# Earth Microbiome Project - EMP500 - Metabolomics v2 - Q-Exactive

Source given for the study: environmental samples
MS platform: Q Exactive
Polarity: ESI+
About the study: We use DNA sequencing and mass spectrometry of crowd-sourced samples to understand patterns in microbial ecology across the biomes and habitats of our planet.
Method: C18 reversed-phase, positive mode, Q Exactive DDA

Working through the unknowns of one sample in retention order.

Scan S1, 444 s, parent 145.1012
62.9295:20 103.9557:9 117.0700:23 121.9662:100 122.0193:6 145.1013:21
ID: Ion formula C11H13+; adduct and structure open. This scan alone may not settle the call. Much of the strong signal is not assigned to this ion.

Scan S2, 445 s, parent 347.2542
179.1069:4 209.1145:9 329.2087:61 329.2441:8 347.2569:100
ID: Ion formula probably C20H36NaO3+. Another ion of the same compound would help confirm this.

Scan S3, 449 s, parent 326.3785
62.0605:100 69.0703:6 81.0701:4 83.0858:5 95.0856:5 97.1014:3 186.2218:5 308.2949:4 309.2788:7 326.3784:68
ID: Ion formula C22H48N+; adduct and structure open. This scan alone may not settle the call. Much of the strong signal is not assigned to this ion.

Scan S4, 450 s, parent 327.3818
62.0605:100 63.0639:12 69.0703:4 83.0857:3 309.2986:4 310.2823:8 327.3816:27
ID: Ion formula probably C22H48N+. What was isolated is the M+1 isotope of that ion.

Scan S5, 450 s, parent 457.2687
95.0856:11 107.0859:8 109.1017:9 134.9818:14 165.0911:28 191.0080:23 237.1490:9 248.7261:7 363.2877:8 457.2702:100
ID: Likely formula C22H43O6P ([M+Na]+, ion C22H43NaO6P+). Estimated probability 0.83.
Assigned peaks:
  m/z 457.2702 C22H43NaO6P+ precursor
  m/z 363.2877 C21H40NaO3+ (loss of CH3O3P)
  m/z 237.1490 C14H21O3+
  m/z 191.0080 C4H9NaO5P+
  m/z 165.0911 C10H13O2+
  m/z 134.9818 CH5NaO4P+
  m/z 109.1017 C8H13+
  m/z 107.0859 C8H11+
  m/z 95.0856 C7H11+
Ranked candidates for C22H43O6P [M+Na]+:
  CCCCCCCCCCCCCCCCCC(=O)OCC1COP(=O)(OC)O1 (in silico): 0.10
  CCCCCCCCC=CCCCCCCCC1OCC(COP(=O)(O)OC)O1 (in silico): 0.05
  none of these: 0.85

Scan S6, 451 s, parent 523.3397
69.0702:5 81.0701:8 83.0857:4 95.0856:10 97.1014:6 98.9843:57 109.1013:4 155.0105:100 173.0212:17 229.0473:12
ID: Ion formula probably C26H52O8P+. Estimated probability 0.74.
Assigned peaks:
  m/z 229.0473 C6H14O7P+
  m/z 173.0212 C3H10O6P+
  m/z 155.0105 C3H8O5P+
  m/z 109.1013 C8H13+
  m/z 98.9843 H4O4P+
  m/z 97.1014 C7H13+
  m/z 95.0856 C7H11+
  m/z 81.0701 C6H9+
  m/z 69.0702 C5H9+

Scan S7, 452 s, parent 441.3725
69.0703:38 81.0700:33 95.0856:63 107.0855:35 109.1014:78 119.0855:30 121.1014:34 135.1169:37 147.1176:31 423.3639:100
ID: Likely formula C30H48O2 ([M+H]+, ion C30H49O2+). Class: Steroids and steroid derivatives. Estimated probability 0.82.
Assigned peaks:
  m/z 147.1176 C11H15+
  m/z 135.1169 C10H15+
  m/z 119.0855 C9H11+
  m/z 109.1014 C8H13+
  m/z 107.0855 C8H11+
  m/z 95.0856 C7H11+
  m/z 81.0700 C6H9+
  m/z 69.0703 C5H9+

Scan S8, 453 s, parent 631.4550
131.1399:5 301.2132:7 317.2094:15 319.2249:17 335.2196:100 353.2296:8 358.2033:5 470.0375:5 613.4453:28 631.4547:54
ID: Likely formula C36H64O7 ([M+Na]+, ion C36H64NaO7+). Class: Fatty Acyls. Estimated probability 0.86.
Assigned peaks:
  m/z 631.4547 C36H64NaO7+ precursor
  m/z 613.4453 C36H62NaO6+ (loss of H2O)
  m/z 353.2296 C18H34NaO5+
  m/z 335.2196 C18H32NaO4+
  m/z 319.2249 C18H32NaO3+
  m/z 317.2094 C18H30NaO3+
  m/z 301.2132 C18H30NaO2+

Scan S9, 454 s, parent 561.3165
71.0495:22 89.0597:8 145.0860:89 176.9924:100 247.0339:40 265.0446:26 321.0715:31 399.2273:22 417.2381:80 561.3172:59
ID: Ion formula probably C26H51NaO9P+.
Assigned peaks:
  m/z 561.3172 C26H51NaO9P+ precursor
  m/z 417.2381 C19H39NaO6P+
  m/z 399.2273 C19H37NaO5P+
  m/z 321.0715 C10H19NaO8P+
  m/z 265.0446 C7H15NaO7P+
  m/z 247.0339 C7H13NaO6P+
  m/z 176.9924 C3H7NaO5P+
  m/z 145.0860 C7H13O3+
  m/z 89.0597 C4H9O2+
  m/z 71.0495 C4H7O+

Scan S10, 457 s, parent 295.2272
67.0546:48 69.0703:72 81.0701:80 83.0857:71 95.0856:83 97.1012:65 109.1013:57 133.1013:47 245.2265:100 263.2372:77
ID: Ion formula C18H31O3+; adduct and structure open. Estimated probability 0.99.
Assigned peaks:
  m/z 133.1013 C10H13+
  m/z 109.1013 C8H13+
  m/z 97.1012 C7H13+
  m/z 95.0856 C7H11+
  m/z 83.0857 C6H11+
  m/z 81.0701 C6H9+
  m/z 69.0703 C5H9+
  m/z 67.0546 C5H7+

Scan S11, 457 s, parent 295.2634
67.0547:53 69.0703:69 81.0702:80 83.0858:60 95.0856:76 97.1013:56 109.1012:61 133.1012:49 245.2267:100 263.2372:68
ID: A weak lead: FA 18:1;O methyl ester, C19H36O3, [M+H-H2O]+. Estimated probability 0.66.
Assigned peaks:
  m/z 263.2372 C18H31O+ (loss of CH4O)
  m/z 245.2267 C18H29+ (loss of CH6O2)
  m/z 133.1012 C10H13+
  m/z 109.1012 C8H13+
  m/z 97.1013 C7H13+
  m/z 95.0856 C7H11+
  m/z 83.0858 C6H11+
  m/z 81.0702 C6H9+
  m/z 69.0703 C5H9+
  m/z 67.0547 C5H7+

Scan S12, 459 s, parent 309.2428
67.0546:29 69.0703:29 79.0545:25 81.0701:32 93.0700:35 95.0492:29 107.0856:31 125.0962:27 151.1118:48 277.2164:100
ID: Probably FA 18:3;O methyl ester, C19H32O3, as [M+H]+. Estimated probability 0.75.
Assigned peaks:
  m/z 277.2164 C18H29O2+ (loss of CH4O)
  m/z 151.1118 C10H15O+
  m/z 125.0962 C8H13O+
  m/z 107.0856 C8H11+
  m/z 95.0492 C6H7O+
  m/z 93.0700 C7H9+
  m/z 81.0701 C6H9+
  m/z 79.0545 C6H7+
  m/z 69.0703 C5H9+
  m/z 67.0546 C5H7+

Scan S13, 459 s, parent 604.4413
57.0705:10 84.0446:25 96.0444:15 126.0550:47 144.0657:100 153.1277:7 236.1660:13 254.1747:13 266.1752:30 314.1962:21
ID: Ion formula probably C32H62NO9+. Estimated probability 0.71.
Assigned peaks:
  m/z 314.1962 C16H28NO5+
  m/z 266.1752 C15H24NO3+
  m/z 254.1747 C14H24NO3+
  m/z 153.1277 C10H17O+
  m/z 144.0657 C6H10NO3+
  m/z 126.0550 C6H8NO2+
  m/z 96.0444 C5H6NO+
  m/z 84.0446 C4H6NO+
  m/z 57.0705 C4H9+

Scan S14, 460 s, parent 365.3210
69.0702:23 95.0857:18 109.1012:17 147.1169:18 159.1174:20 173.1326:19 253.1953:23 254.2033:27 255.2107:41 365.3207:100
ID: Ion formula probably C27H41+. Estimated probability 0.82.
Assigned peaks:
  m/z 365.3207 C27H41+ precursor
  m/z 255.2107 C19H27+
  m/z 254.2033 C19H26+•
  m/z 253.1953 C19H25+
  m/z 173.1326 C13H17+
  m/z 159.1174 C12H15+
  m/z 147.1169 C11H15+
  m/z 109.1012 C8H13+
  m/z 95.0857 C7H11+
  m/z 69.0702 C5H9+
Ranked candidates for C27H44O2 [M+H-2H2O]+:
  CC(C)CC=CC(C)C1C(O)CC2C3CC=C4CC(O)CCC4(C)C3CCC21C: 0.20
  CC(C)=CCC(O)C(C)C1CCC2C3CC=C4CC(O)CCC4(C)C3CCC12C: 0.05
  CC(C)CC=CC(C)C1CCC2=C3C(O)CC4CC(O)CCC4(C)C3CCC21C: 0.04
  CC(C)CC=CC(C)(O)C1CCC2C3CC=C4CC(O)CCC4(C)C3CCC21C: 0.04
  CC(C)=CCCC(C)C1(O)CCC2C3CC=C4CC(O)CCC4(C)C3CCC21C: 0.03
  none of these: 0.64

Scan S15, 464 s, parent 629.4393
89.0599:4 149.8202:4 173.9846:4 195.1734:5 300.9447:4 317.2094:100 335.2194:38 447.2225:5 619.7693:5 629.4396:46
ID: Likely formula C36H62O7 ([M+Na]+, ion C36H62NaO7+). Estimated probability 0.82.
Assigned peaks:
  m/z 629.4396 C36H62NaO7+ precursor
  m/z 335.2194 C18H32NaO4+
  m/z 317.2094 C18H30NaO3+

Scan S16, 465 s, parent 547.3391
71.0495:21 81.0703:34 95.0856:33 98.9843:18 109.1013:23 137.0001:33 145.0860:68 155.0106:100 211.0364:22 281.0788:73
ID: Likely formula C28H51O8P ([M+H]+, ion C28H52O8P+). Class: Glycerophospholipids. Estimated probability 0.85.
Assigned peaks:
  m/z 281.0788 C10H18O7P+
  m/z 211.0364 C6H12O6P+
  m/z 155.0106 C3H8O5P+
  m/z 145.0860 C7H13O3+
  m/z 137.0001 C3H6O4P+
  m/z 109.1013 C8H13+
  m/z 98.9843 H4O4P+
  m/z 95.0856 C7H11+
  m/z 81.0703 C6H9+
  m/z 71.0495 C4H7O+

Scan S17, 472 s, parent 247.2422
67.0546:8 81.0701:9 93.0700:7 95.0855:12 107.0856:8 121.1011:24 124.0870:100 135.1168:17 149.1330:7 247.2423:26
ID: Ion formula C18H31+; adduct and structure open. Much of the strong signal is not assigned to this ion.

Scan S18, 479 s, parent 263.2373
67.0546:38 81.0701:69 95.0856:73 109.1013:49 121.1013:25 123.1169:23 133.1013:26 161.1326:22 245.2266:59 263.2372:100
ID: Ion formula C18H31O+; adduct and structure open. Class: Fatty Acyls. Estimated probability 1.00.
Assigned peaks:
  m/z 263.2372 C18H31O+ precursor
  m/z 245.2266 C18H29+ (loss of H2O)
  m/z 161.1326 C12H17+
  m/z 133.1013 C10H13+
  m/z 123.1169 C9H15+
  m/z 109.1013 C8H13+
  m/z 95.0856 C7H11+
  m/z 81.0701 C6H9+
  m/z 67.0546 C5H7+

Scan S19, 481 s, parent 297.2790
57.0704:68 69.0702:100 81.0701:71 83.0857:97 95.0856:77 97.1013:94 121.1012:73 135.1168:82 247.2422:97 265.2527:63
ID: A weak lead: FA 18:1 methyl ester, C19H36O2, [M+H]+. Estimated probability 0.65.
Assigned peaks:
  m/z 265.2527 C18H33O+ (loss of CH4O)
  m/z 247.2422 C18H31+ (loss of CH6O2)
  m/z 135.1168 C10H15+
  m/z 97.1013 C7H13+
  m/z 95.0856 C7H11+
  m/z 83.0857 C6H11+
  m/z 81.0701 C6H9+
  m/z 69.0702 C5H9+
  m/z 57.0704 C4H9+

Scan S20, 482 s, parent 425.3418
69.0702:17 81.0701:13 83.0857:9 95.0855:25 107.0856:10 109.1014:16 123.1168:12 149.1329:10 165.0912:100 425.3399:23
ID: [M+H]+ of C29H44O2; a weak lead is alpha-Tocotrienol, CC(C)=CCCC(C)=CCCC(C)=CCCC1(C)CCc2c(C)c(O)c(C)c(C)c2O1 or something close to it. Class: Prenol lipids. Estimated probability 0.52.
Assigned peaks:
  m/z 425.3399 C29H45O2+ precursor
  m/z 165.0912 C10H13O2+
  m/z 149.1329 C11H17+
  m/z 123.1168 C9H15+
  m/z 109.1014 C8H13+
  m/z 107.0856 C8H11+
  m/z 95.0855 C7H11+
  m/z 83.0857 C6H11+
  m/z 81.0701 C6H9+
  m/z 69.0702 C5H9+
Ranked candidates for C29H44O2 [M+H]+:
  alpha-Tocotrienol, CC(C)=CCCC(C)=CCCC(C)=CCCC1(C)CCc2c(C)c(O)c(C)c(C)c2O1: 0.38
  C=CC(=C(C)CCC=C(C)CCCC(C)C)C1(C)CCc2c(C)c(O)c(C)c(C)c2O1: 0.03
  none of these: 0.59

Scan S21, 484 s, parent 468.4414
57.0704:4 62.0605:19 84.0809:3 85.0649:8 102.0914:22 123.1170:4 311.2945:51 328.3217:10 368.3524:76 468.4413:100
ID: [M+H]+ of C29H57NO3; probably CCCCCCCCCCCCCCCCCC(=O)OCCN1C(C)(C)CC(O)CC1(C)C or a near isomer. Class: Fatty Acyls. Estimated probability 0.72.
Assigned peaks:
  m/z 468.4413 C29H58NO3+ precursor
  m/z 368.3524 C23H46NO2+
  m/z 328.3217 C20H42NO2+
  m/z 311.2945 C20H39O2+
  m/z 123.1170 C9H15+
  m/z 102.0914 C5H12NO+
  m/z 85.0649 C5H9O+
  m/z 84.0809 C5H10N+
  m/z 62.0605 C2H8NO+
  m/z 57.0704 C4H9+
Ranked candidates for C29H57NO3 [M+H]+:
  CCCCCCCCCCCCCCCCCC(=O)OCCN1C(C)(C)CC(O)CC1(C)C: 0.72
  none of these: 0.28

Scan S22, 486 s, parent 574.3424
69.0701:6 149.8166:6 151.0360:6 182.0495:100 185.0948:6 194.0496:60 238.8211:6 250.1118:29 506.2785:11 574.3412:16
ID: Mass differences fit C5H8 to 506.2785. Low-mass fragments fit 69.0701 C5H9+.

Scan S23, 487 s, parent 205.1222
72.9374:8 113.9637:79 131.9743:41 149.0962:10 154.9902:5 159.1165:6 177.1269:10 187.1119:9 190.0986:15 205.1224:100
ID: Reads as inorganic or metal-containing ion. Estimated probability 0.80.

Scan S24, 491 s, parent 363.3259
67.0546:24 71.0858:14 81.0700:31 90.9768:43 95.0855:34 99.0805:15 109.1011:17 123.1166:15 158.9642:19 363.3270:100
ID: Ion formula C24H43O2+; adduct and structure open. Estimated probability 0.94.
Assigned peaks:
  m/z 363.3270 C24H43O2+ precursor
  m/z 123.1166 C9H15+
  m/z 109.1011 C8H13+
  m/z 99.0805 C6H11O+
  m/z 95.0855 C7H11+
  m/z 81.0700 C6H9+
  m/z 71.0858 C5H11+
  m/z 67.0546 C5H7+

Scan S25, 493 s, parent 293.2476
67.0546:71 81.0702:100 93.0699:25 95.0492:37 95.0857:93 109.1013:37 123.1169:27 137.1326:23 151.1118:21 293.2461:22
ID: A weak lead: FA 18:3 methyl ester, C19H32O2, [M+H]+. Estimated probability 0.57.
Assigned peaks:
  m/z 293.2461 C19H33O2+ precursor
  m/z 151.1118 C10H15O+
  m/z 137.1326 C10H17+
  m/z 123.1169 C9H15+
  m/z 109.1013 C8H13+
  m/z 95.0857 C7H11+
  m/z 95.0492 C6H7O+
  m/z 93.0699 C7H9+
  m/z 81.0702 C6H9+
  m/z 67.0546 C5H7+

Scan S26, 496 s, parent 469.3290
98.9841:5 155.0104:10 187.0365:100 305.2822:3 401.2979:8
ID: Ion formula probably C28H46NaO4+. Another ion of the same compound would help confirm this. Estimated probability 0.81.
Assigned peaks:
  m/z 187.0365 C9H8NaO3+

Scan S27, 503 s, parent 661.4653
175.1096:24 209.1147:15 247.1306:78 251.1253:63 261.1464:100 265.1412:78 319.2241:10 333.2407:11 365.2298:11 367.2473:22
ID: Ion formula probably C37H66NaO8+. Estimated probability 0.66.
Assigned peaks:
  m/z 367.2473 C21H35O5+
  m/z 365.2298 C19H34NaO5+
  m/z 333.2407 C19H34NaO3+
  m/z 319.2241 C18H32NaO3+
  m/z 265.1412 C13H22NaO4+
  m/z 261.1464 C14H22NaO3+
  m/z 251.1253 C12H20NaO4+
  m/z 247.1306 C13H20NaO3+
  m/z 209.1147 C10H18NaO3+
  m/z 175.1096 C10H16NaO+

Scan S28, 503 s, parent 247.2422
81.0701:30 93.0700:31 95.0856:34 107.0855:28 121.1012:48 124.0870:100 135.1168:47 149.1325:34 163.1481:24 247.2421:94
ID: Ion formula C18H31+; adduct and structure open. Estimated probability 1.00.
Assigned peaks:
  m/z 247.2421 C18H31+ precursor
  m/z 163.1481 C12H19+ (loss of C6H12)
  m/z 149.1325 C11H17+ (loss of C7H14)
  m/z 135.1168 C10H15+
  m/z 107.0855 C8H11+
  m/z 95.0856 C7H11+
  m/z 93.0700 C7H9+
  m/z 81.0701 C6H9+
Ranked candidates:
  octadeca-7,9,12-trien-6-ol, CCCCCC=CCC=CC=CC(O)CCCCC as [M+H-H2O]+: 0.16
  octadeca-9,12,15-trien-8-ol, CCC=CCC=CCC=CC(O)CCCCCCC as [M+H-H2O]+: 0.08
  octadeca-3,6,9,12-tetraene, CCC=CCC=CCC=CCC=CCCCCC as [M+H]+: 0.06
  none of these: 0.70

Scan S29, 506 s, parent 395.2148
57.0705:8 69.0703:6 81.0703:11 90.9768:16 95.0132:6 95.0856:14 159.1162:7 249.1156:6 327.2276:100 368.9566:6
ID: Low-mass fragments fit 95.0856 C7H11+, 95.0132 C5H3O2+, 81.0703 C6H9+, 69.0703 C5H9+.

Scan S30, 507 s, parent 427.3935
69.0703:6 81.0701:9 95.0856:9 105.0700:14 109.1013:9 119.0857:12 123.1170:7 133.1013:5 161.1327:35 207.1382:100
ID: Ion formula probably C30H51O+. Much of the strong signal is not assigned to this ion.

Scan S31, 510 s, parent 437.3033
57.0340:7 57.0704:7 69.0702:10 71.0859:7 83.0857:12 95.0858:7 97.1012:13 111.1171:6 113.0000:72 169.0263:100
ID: Likely formula C22H45O6P ([M+H]+, ion C22H46O6P+). Estimated probability 0.75.
Assigned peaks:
  m/z 169.0263 C4H10O5P+
  m/z 113.0000 CH6O4P+
  m/z 111.1171 C8H15+
  m/z 97.1012 C7H13+
  m/z 95.0858 C7H11+
  m/z 83.0857 C6H11+
  m/z 71.0859 C5H11+
  m/z 69.0702 C5H9+
  m/z 57.0704 C4H9+
  m/z 57.0340 C3H5O+
Ranked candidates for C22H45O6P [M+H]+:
  CCCCCCCCC=CCCCCCCCCOCC(O)COP(=O)(O)OC (in silico): 0.14
  CCCCCCCCCCCCCCCCCC1OCC(COP(=O)(O)OC)O1 (in silico): 0.03
  none of these: 0.83

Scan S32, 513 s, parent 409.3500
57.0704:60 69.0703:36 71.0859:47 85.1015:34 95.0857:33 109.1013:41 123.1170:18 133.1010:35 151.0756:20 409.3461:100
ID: Low-mass fragments fit 151.0756 C9H11O2+, 133.1010 C10H13+, 123.1170 C9H15+, 109.1013 C8H13+, 95.0857 C7H11+, 85.1015 C6H13+, 71.0859 C5H11+, 69.0703 C5H9+, 57.0704 C4H9+. Formula candidates: C26H49OS+ 0.14.

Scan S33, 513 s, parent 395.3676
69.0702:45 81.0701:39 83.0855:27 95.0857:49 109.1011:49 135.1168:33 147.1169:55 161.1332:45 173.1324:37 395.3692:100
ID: Likely formula C29H50O2 ([M+H-2H2O]+, ion C29H47+). Estimated probability 0.82.
Assigned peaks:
  m/z 395.3692 C29H47+ precursor
  m/z 173.1324 C13H17+
  m/z 161.1332 C12H17+
  m/z 147.1169 C11H15+
  m/z 135.1168 C10H15+
  m/z 109.1011 C8H13+
  m/z 95.0857 C7H11+
  m/z 83.0855 C6H11+
  m/z 81.0701 C6H9+
  m/z 69.0702 C5H9+

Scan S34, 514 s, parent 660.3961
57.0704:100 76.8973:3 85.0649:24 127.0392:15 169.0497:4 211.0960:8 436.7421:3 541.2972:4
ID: Formula candidates: C33H58NO12+ 0.73. If right, neutral C33H54O12, [M+NH4]+. Assuming C33H58NO12+: fragments: 211.0960 C11H15O4+, 169.0497 C8H9O4+, 127.0392 C6H7O3+, 85.0649 C5H9O+, 57.0704 C4H9+.
